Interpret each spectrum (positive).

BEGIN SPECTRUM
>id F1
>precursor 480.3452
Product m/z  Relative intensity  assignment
86.0980  5
95.0858  4  C7H11+
104.1082  21
124.9997  12  C2H6O4P+
155.0087  9
165.0902  6  C10H13O2+
181.0251  7  C5H10O5P+
184.0727  19  C5H15NO4P+
240.0987  11  C8H19NO5P+
339.2909  5  C21H39O3+
425.3401  15  C22H50O5P+ loss of C2HNO
443.3517  7
444.3499  4
480.3454  100  C24H51NO6P+ (precursor)
END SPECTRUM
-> Composition C24H51NO6P+; not identified further. Class: Glycerophospholipids. Retention 7.6 min.

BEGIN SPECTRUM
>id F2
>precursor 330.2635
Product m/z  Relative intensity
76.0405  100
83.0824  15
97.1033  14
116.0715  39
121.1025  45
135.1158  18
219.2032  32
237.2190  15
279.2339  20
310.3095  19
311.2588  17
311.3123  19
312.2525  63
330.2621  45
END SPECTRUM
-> Composition C18H36NO4+; not identified further. Retention 7.6 min.

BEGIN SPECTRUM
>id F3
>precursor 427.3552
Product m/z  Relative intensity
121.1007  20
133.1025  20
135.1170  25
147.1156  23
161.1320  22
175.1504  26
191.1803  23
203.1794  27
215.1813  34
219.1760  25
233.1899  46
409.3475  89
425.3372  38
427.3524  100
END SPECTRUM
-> Small ions: 161.1320 C12H17+, 135.1170 C10H15+, 121.1007 C9H13+. No formula scored well. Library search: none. Retention 7.6 min.

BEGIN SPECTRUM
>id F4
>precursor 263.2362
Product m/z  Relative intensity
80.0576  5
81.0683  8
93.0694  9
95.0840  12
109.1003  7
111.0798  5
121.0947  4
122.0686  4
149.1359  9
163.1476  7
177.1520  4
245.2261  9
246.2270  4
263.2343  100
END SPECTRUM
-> Mass differences fit H2O to 245.2261. Small ions: 163.1476 C12H19+, 93.0694 C7H9+. No formula scored well. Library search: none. Retention 7.4 min.

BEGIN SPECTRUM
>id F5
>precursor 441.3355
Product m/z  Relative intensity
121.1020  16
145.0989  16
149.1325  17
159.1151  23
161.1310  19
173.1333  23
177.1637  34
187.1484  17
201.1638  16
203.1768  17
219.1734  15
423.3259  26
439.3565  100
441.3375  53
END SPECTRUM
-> Composition C29H45O3+; not identified further. A better scan would help confirm this. Retention 7.7 min.

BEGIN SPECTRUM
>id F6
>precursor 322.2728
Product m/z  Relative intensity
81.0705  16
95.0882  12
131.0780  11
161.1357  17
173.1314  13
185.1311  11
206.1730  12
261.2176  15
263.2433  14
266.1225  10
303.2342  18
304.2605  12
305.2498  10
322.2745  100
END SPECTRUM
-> Tentative composition C20H36NO2+. Retention 7.6 min.

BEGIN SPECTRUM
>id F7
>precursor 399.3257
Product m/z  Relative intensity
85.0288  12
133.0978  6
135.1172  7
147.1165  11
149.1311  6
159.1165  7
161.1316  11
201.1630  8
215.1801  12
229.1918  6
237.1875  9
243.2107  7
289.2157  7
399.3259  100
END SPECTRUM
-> Composition C27H43O2+; not identified further. A better scan would help confirm this. Retention 7.8 min.

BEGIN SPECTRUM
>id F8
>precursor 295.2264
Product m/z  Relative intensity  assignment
99.0818  17
112.0783  10
126.0912  12
131.0858  10  C10H11+
133.1045  10
135.1154  10
149.1334  16  C11H17+
161.1370  8
179.1424  14  C12H19O+
207.1381  9  C13H19O2+ loss of C5H12O
277.2150  100  C18H29O2+ loss of H2O
278.2213  11
293.2656  9
295.2288  28  C18H31O3+ (precursor)
END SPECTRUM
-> Likely formula C18H30O3 ([M+H]+, ion C18H31O3+). Retention 7.6 min.

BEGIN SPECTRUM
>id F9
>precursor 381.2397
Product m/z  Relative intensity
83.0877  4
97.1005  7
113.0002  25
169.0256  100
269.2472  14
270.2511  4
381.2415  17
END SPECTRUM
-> Formula candidates: C18H38O6P+, score 0.60; C23H34NaO3+, score 0.10. The first would be C18H37O6P as [M+H]+. If C18H38O6P+: main product ions: 269.2472 C17H33O2+, 169.0256 C4H10O5P+, 113.0002 CH6O4P+, 97.1005 C7H13+. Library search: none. Retention 7.6 min.

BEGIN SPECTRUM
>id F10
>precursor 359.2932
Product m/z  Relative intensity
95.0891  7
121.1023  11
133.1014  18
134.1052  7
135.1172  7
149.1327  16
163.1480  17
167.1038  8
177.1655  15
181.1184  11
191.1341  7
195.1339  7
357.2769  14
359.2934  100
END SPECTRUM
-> Tentative composition C24H39O2+. Retention 7.6 min.

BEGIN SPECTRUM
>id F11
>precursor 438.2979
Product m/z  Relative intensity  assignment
118.0865  2  C5H12NO2+
140.0672  4
147.1206  2
155.0097  4  C3H8O5P+
187.1484  3  C14H19+
233.1558  3
247.1685  2
266.2848  41  C18H36N+
267.2853  7
284.2950  12  C18H38NO+
364.2605  3  C18H39NO4P+ loss of C3H6O2
420.2860  7  C21H43NO5P+ loss of H2O
423.3264  3
438.2964  100  C21H45NO6P+ (precursor)
END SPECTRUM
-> Probably LPE O-16:1, C21H44NO6P, as [M+H]+. Retention 7.5 min.

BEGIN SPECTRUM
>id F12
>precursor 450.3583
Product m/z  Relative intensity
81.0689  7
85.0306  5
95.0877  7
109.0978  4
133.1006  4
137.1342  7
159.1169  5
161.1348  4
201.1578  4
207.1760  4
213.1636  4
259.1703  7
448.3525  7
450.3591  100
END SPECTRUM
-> Tentative composition C27H48NO4+. Retention 7.5 min.

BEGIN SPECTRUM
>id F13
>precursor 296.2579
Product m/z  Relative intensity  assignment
110.0592  9  C6H8NO+
180.1382  4
250.2499  9
272.1336  3
278.2481  100  C18H32NO+ loss of H2O
279.2494  17
296.2567  35  C18H34NO2+ (precursor)
END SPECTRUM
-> Likely formula C18H33NO2 ([M+H]+, ion C18H34NO2+). A better scan would help confirm this. Retention 7.8 min.

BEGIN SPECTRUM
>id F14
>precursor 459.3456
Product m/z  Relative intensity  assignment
119.0837  17
121.1016  19  C9H13+
149.1325  32  C11H17+
159.1175  20  C12H15+
177.1631  69  C13H21+
187.1487  21  C14H19+
189.1654  18
201.1649  34
203.1800  26  C15H23+
247.1662  21
423.3300  18
441.3351  100  C29H45O3+ loss of H2O
442.3358  29
459.3473  18  C29H47O4+ (precursor)
END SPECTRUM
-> Likely formula C29H46O4 ([M+H]+, ion C29H47O4+). Retention 7.6 min.

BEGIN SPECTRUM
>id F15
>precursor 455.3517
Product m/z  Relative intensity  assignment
95.0850  8  C7H11+
121.1016  4  C9H13+
133.1013  6  C10H13+
135.1173  5  C10H15+
149.1329  5  C11H17+
207.1733  6
219.1751  9  C15H23O+
261.1847  15  C17H25O2+
289.2161  5  C19H29O2+
397.3102  5  C27H41O2+ loss of C3H6O
437.3409  17  C30H45O2+ loss of H2O
438.3437  5
453.3171  24
455.3515  100  C30H47O3+ (precursor)
END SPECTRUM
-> Likely formula C30H46O3 ([M+H]+, ion C30H47O3+). Class: Prenol lipids. Retention 7.7 min.

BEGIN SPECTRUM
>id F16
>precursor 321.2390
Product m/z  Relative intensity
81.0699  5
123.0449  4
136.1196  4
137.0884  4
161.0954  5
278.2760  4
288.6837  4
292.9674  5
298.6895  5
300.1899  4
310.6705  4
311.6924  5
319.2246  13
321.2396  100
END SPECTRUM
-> Tentative composition C18H34NaO3+. A better scan would help confirm this. Retention 7.5 min.

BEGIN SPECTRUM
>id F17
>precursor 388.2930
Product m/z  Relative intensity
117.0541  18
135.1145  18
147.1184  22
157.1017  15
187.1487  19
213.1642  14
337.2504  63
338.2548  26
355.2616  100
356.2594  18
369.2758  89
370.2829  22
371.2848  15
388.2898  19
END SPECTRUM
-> Tentative composition C25H39O3+. The selected precursor is its M+1 isotope peak. Retention 7.9 min.

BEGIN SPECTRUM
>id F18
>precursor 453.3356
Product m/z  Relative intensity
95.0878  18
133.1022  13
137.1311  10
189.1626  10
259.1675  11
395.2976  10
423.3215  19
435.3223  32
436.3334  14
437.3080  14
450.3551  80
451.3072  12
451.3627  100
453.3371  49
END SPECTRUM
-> No formula scored well. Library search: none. Retention 7.5 min.

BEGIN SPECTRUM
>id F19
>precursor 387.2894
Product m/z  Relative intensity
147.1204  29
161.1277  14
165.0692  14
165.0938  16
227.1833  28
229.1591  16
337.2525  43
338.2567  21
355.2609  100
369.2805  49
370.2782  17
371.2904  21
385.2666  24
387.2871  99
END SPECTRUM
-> Mass differences fit H2O to 369.2805. No formula scored well. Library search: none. Retention 7.9 min.

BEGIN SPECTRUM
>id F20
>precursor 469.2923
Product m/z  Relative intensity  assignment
83.0871  4
98.9853  24
155.0099  100  C3H8O5P+
173.0197  18
174.0241  4
187.1467  4
205.1581  6  C14H21O+
229.0472  58  C6H14O7P+
297.2768  5
395.2542  22  C19H40O6P+ loss of C3H6O2
407.3231  5
425.3375  8
426.3445  5
469.2938  59  C22H46O8P+ (precursor)
END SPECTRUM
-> A weak lead: LPG O-16:1, C22H45O8P, [M+H]+. A better scan would help confirm this. Retention 7.9 min.

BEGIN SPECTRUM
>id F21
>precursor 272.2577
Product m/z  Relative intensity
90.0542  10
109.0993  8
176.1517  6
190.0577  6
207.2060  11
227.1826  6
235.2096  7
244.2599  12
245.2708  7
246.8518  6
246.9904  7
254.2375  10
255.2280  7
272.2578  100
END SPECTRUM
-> Tentative composition C16H34NO2+. Retention 7.7 min.

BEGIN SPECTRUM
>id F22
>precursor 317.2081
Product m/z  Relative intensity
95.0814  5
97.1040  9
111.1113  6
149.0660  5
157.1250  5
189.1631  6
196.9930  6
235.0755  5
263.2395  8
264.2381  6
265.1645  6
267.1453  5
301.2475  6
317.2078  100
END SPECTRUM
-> Composition C18H30NaO3+; not identified further. This ion alone may not settle the call. Retention 7.6 min.

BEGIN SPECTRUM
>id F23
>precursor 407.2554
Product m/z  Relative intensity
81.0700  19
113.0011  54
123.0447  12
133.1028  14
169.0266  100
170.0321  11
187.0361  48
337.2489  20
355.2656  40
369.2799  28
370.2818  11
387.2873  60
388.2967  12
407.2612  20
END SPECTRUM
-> Small ions: 123.0447 C7H7O2+, 81.0700 C6H9+. No formula scored well. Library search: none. Retention 7.9 min.

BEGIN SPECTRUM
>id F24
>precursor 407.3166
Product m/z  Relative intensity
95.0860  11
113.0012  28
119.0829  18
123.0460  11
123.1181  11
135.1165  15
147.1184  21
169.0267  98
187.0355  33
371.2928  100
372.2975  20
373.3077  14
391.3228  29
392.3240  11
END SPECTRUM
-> Tentative composition C25H43O4+. Some main peaks are unassigned, so the spectrum may be mixed. Retention 7.8 min.

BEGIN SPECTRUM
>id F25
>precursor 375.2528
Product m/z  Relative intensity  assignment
87.0798  5  C5H11O+
95.0838  6
106.0486  5
123.1135  9
151.0752  100  C9H11O2+
177.0907  8  C11H13O2+
181.1176  5
191.1042  7
205.1259  8
229.1867  5
237.1962  6
357.1844  5
357.2453  16
375.2480  13
END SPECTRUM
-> Likely formula C23H34O4 ([M+H]+, ion C23H35O4+). Retention 7.6 min.
Structure candidates for C23H34O4 [M+H]+, most likely first: CC(=CCCC1(C)CCc2cc(O)c(C)c(C)c2O1)CCCC(C)C(=O)O (0.14); other (0.86)

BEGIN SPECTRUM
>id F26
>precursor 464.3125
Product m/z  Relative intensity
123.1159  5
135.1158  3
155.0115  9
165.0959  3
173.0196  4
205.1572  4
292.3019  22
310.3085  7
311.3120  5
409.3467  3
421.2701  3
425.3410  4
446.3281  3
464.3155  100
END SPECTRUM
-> Tentative composition C23H47NO6P+. Retention 7.7 min.

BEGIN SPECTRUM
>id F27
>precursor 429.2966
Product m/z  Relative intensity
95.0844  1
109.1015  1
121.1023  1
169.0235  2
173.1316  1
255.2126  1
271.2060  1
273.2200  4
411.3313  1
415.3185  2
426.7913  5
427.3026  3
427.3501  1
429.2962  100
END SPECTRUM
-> Composition C25H42NaO4+; not identified further. This ion alone may not settle the call. Retention 7.8 min.

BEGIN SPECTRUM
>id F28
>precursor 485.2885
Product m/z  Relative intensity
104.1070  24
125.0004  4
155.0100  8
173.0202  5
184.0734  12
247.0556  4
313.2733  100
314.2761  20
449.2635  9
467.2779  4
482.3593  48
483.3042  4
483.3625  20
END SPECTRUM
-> Tentative composition C22H46O9P+. A better scan would help confirm this. Retention 7.5 min.

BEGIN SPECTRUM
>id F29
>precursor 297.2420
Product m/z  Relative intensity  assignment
95.0839  8
99.0800  25  C6H11O+
121.1013  6  C9H13+
135.1208  7
147.1161  17  C11H15+
163.1517  10
169.1239  9
261.2196  12
275.1762  11
278.2458  6
279.2309  100  C18H31O2+ loss of H2O
280.2359  20
286.6862  8
297.2446  37  C18H33O3+ (precursor)
END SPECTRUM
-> Composition C18H33O3+; not identified further. A better scan would help confirm this. Retention 8.0 min.

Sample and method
MS platform: maXis
Run type: pooled QC
Project: CalTech murine model autism study
MassIVE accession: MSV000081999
